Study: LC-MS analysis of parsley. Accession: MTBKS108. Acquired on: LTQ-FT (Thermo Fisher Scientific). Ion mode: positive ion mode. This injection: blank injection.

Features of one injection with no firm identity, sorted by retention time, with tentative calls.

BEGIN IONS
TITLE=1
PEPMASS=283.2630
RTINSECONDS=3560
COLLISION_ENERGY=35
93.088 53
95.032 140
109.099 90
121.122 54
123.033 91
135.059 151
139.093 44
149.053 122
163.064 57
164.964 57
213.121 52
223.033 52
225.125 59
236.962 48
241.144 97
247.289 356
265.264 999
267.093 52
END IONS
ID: Best ion formula, uncertain: C18H35O2+. The call may need more than this one scan. Much of the strong signal is not assigned to this ion. The spectrum may be mixed.

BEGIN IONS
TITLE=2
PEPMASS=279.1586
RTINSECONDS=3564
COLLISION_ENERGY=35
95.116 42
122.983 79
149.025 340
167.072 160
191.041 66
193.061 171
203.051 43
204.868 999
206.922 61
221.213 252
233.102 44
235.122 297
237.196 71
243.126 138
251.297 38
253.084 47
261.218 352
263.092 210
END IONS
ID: Best ion formula, uncertain: C16H23O4+. The call may need more than this one scan. Much of the strong signal is not assigned to this ion.

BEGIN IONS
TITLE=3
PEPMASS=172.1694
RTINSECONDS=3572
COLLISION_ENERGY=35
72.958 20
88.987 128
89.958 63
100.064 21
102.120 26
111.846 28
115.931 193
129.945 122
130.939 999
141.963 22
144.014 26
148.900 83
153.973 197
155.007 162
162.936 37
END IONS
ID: Best ion formula, uncertain: C10H22NO+. Much of the strong signal is not assigned to this ion.

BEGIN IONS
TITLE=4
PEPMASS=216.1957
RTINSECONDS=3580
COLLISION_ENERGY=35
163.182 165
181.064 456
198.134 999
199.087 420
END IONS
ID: Best ion formula, uncertain: C12H26NO2+. Much of the strong signal is not assigned to this ion.

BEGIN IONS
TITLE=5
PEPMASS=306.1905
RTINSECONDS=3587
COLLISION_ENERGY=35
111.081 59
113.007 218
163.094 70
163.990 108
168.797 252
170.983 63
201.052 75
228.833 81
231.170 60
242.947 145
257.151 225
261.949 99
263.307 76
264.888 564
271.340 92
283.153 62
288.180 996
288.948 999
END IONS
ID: Mass differences fit H2O to 288.180. No formula scored well. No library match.

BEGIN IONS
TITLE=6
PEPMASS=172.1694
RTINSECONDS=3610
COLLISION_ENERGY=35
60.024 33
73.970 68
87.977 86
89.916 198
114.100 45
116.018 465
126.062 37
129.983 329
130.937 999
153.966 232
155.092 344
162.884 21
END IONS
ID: Best ion formula, uncertain: C10H22NO+. Much of the strong signal is not assigned to this ion. The spectrum may be mixed.

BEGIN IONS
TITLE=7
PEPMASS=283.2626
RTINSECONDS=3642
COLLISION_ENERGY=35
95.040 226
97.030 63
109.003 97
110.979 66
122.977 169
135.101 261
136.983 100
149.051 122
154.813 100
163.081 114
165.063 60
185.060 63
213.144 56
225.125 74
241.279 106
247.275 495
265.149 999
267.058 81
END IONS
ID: Best ion formula, uncertain: C18H35O2+. A better scan would help confirm this. Much of the strong signal is not assigned to this ion.

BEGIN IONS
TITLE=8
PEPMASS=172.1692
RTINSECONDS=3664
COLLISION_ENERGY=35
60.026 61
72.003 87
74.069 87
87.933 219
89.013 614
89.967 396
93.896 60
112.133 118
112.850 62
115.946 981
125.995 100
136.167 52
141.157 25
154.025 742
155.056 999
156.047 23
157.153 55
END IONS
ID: Best ion formula, uncertain: C10H22NO+. Much of the strong signal is not assigned to this ion. The spectrum may be mixed.

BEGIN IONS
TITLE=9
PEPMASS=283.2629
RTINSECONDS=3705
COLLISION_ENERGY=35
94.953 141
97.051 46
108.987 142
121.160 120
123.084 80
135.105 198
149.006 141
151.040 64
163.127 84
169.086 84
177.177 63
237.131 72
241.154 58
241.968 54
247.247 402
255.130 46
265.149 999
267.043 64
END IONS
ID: The ion is C18H35O2+. A better scan would help confirm this. Much of the strong signal is not assigned to this ion. The spectrum may be mixed.

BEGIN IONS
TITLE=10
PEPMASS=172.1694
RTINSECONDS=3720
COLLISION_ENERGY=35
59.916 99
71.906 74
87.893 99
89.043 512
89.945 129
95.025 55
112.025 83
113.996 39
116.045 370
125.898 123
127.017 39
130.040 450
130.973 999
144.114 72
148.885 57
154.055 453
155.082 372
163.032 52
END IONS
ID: Best ion formula, uncertain: C10H22NO+. Much of the strong signal is not assigned to this ion.

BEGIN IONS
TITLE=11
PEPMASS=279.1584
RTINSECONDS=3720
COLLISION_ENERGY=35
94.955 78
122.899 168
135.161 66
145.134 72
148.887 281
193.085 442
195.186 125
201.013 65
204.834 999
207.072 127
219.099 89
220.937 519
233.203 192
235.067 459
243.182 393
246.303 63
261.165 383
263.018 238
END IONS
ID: Mass differences fit HCl to 243.182. No formula scored well. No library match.

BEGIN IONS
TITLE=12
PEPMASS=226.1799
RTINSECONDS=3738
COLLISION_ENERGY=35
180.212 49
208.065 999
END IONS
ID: Best ion formula, uncertain: C13H24NO2+. This ion alone may not settle the call. Much of the strong signal is not assigned to this ion.

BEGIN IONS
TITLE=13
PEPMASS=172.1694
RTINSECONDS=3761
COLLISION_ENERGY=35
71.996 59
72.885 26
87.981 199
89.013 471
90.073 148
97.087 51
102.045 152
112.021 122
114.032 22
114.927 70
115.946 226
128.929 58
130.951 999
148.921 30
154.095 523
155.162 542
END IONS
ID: Best ion formula, uncertain: C10H22NO+. A better scan would help confirm this. Much of the strong signal is not assigned to this ion. The spectrum may be mixed.

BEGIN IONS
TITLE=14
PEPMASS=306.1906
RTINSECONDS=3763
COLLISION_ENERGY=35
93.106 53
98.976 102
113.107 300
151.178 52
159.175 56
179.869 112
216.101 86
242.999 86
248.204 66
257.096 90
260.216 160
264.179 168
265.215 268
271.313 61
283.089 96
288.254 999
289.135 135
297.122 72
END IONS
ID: No formula scored well. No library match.

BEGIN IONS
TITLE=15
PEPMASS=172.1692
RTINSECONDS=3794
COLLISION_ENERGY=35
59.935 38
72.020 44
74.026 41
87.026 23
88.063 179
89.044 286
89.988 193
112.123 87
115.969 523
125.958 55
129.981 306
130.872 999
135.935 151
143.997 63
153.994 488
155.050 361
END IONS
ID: Best ion formula, uncertain: C10H22NO+. A better scan would help confirm this. Much of the strong signal is not assigned to this ion.

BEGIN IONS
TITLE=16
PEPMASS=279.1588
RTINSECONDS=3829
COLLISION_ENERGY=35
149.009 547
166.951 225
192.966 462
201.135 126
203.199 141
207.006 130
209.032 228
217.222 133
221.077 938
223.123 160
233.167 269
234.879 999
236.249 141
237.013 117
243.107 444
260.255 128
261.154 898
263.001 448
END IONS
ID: Best ion formula, uncertain: C16H23O4+. Much of the strong signal is not assigned to this ion.

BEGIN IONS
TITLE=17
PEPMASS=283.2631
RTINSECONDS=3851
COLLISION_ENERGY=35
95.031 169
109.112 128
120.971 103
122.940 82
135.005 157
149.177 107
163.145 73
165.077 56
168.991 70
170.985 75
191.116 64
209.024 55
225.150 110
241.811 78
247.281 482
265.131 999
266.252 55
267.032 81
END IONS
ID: Best ion formula, uncertain: C18H35O2+. Much of the strong signal is not assigned to this ion.

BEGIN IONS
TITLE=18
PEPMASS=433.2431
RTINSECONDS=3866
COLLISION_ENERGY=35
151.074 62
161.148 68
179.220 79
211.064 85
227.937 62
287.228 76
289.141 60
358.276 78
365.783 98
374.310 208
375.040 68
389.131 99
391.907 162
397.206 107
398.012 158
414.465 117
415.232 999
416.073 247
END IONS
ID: Mass differences fit H2O to 415.232. Ranked ion formulas (unconfirmed): C21H37O9+, score 0.30. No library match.

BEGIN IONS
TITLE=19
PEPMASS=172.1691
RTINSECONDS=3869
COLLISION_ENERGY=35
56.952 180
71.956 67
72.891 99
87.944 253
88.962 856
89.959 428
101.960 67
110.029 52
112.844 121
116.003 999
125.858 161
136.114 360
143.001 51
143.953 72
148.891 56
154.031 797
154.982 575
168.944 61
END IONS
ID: Best ion formula, uncertain: C10H22NO+. A better scan would help confirm this. Much of the strong signal is not assigned to this ion.

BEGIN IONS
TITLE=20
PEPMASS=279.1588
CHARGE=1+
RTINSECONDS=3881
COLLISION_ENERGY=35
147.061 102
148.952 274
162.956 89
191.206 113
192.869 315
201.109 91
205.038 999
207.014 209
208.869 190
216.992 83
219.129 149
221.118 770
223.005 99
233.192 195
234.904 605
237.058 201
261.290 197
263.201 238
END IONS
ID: Best ion formula, uncertain: C16H23O4+. Much of the strong signal is not assigned to this ion.

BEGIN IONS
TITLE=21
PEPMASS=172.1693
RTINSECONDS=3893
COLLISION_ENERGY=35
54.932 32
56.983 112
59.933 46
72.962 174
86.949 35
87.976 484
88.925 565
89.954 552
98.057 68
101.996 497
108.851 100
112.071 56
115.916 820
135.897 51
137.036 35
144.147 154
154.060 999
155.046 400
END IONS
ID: Best ion formula, uncertain: C10H22NO+. Much of the strong signal is not assigned to this ion.

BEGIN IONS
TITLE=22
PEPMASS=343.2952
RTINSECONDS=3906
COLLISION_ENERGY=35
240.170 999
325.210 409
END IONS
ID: Best ion formula, uncertain: C19H39N2O3+. A better scan would help confirm this. The spectrum may be mixed.

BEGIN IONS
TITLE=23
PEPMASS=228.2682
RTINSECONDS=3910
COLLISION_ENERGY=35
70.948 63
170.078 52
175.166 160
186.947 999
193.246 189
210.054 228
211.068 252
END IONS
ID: Best ion formula, uncertain: C15H34N+. Much of the strong signal is not assigned to this ion.

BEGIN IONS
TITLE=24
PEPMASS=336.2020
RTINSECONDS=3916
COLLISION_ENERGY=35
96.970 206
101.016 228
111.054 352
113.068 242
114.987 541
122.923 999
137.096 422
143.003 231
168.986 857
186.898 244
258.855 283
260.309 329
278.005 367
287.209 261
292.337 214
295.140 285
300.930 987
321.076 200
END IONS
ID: No formula scored well. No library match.

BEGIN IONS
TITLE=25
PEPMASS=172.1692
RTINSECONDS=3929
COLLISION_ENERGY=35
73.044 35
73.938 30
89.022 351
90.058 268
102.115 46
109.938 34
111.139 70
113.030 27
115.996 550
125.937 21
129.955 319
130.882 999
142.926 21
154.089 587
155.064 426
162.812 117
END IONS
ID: Best ion formula, uncertain: C10H22NO+. Much of the strong signal is not assigned to this ion.
